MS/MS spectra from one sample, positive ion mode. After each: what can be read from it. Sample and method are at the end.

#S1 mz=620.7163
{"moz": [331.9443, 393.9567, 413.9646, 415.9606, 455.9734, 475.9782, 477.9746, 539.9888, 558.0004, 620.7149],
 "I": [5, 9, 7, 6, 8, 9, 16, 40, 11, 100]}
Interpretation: Likely inorganic or metal-containing ion. Retention time: 8.5 min.

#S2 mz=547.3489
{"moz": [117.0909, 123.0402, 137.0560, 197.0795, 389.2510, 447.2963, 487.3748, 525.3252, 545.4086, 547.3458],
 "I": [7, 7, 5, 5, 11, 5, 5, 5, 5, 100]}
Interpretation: Formula: undetermined. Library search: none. Retention time: 8.4 min.

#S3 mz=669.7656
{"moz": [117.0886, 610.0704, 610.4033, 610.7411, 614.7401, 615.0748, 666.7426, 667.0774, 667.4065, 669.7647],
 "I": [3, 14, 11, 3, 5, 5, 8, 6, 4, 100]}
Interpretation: Formula: undetermined. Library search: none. Retention time: 8.6 min.

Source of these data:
Organism or sample type: Mus musculus
Instrument: maXis
Preparation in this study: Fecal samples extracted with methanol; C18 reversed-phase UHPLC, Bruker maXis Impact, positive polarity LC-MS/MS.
Extract: methanol
Material: feces
Method: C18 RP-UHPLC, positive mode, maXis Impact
Study: SEED Mouse Fecal
